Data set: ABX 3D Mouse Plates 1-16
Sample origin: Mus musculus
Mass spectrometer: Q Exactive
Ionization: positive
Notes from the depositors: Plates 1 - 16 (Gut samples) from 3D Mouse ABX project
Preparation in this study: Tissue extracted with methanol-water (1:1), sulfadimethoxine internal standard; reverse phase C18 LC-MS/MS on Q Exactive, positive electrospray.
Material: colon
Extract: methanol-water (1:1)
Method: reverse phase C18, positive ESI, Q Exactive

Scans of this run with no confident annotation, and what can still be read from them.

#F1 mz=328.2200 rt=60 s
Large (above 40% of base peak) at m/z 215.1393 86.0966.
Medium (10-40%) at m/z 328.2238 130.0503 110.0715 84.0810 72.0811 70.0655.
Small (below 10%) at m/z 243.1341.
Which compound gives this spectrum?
Small ions: 110.0715 C5H8N3+, 86.0966 C5H12N+, 84.0810 C5H10N+, 72.0811 C4H10N+, 70.0655 C4H8N+.

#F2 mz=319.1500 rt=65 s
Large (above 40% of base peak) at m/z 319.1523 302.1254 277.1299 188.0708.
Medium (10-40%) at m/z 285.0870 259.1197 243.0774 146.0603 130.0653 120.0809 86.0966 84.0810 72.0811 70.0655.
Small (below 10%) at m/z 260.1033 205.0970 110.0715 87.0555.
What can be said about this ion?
Ion formula probably C14H19N6O3+. This scan alone may not settle the call. Estimated probability 0.60.
Peaks: m/z 70.0655 C4H8N+; m/z 72.0811 C4H10N+; m/z 84.0810 C5H10N+; m/z 86.0966 C5H12N+; m/z 87.0555 C3H7N2O+; m/z 110.0715 C5H8N3+; m/z 120.0809 C8H10N+ (C6H9N5O3 lost); m/z 130.0653 C9H8N+ (C5H11N5O3 lost); m/z 146.0603 C9H8NO+ (C5H11N5O2 lost); m/z 188.0708 C11H10NO2+ (C3H9N5O lost); m/z 205.0970 C11H13N2O2+ (C3H6N4O lost); m/z 259.1197 C13H15N4O2+ (CH4N2O lost); m/z 260.1033 C13H14N3O3+ (CH5N3 lost); m/z 277.1299 C13H17N4O3+ (CH2N2 lost); m/z 302.1254 C14H16N5O3+ (NH3 lost); m/z 319.1523 C14H19N6O3+ precursor

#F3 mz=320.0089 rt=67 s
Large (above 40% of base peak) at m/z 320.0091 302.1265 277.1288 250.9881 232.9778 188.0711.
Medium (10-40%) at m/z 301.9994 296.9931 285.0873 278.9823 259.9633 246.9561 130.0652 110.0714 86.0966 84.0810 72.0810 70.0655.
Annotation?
Precursor loses H2O to 301.9994. Small ions: 110.0714 C5H8N3+, 86.0966 C5H12N+, 84.0810 C5H10N+, 72.0810 C4H10N+, 70.0655 C4H8N+.

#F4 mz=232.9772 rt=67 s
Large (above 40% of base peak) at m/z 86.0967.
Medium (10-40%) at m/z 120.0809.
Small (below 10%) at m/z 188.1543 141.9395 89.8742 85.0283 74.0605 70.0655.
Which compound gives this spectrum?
Unassigned.

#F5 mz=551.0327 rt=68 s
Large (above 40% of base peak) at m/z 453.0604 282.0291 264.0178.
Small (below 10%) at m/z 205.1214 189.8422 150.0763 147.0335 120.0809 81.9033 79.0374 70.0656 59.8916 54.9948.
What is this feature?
Small ions: 120.0809 C8H10N+, 70.0656 C4H8N+.

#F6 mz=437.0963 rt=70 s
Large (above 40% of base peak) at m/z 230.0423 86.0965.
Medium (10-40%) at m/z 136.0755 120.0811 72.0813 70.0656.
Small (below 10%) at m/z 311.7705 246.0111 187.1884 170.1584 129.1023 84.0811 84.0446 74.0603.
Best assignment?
Tentative formulas, best first: C15H22N2O11P+ (score 0.26, explains 81%). Small ions: 129.1023 C6H13N2O+, 120.0811 C8H10N+, 86.0965 C5H12N+, 84.0811 C5H10N+, 84.0446 C4H6NO+, 74.0603 C3H8NO+, 72.0813 C4H10N+, 70.0656 C4H8N+.

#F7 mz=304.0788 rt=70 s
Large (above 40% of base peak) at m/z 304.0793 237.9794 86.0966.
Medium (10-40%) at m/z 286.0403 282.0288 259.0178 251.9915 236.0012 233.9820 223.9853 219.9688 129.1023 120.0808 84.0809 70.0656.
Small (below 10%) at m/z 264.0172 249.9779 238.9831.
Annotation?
Small ions: 129.1023 C6H13N2O+, 120.0808 C8H10N+, 86.0966 C5H12N+, 84.0809 C5H10N+, 70.0656 C4H8N+.

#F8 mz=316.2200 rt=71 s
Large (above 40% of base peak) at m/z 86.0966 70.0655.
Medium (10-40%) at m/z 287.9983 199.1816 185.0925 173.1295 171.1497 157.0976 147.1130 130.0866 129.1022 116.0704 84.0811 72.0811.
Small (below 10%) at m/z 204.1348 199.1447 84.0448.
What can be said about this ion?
Small ions: 147.1130 C6H15N2O2+, 116.0704 C5H10NO2+, 86.0966 C5H12N+, 84.0811 C5H10N+, 72.0811 C4H10N+, 70.0655 C4H8N+.
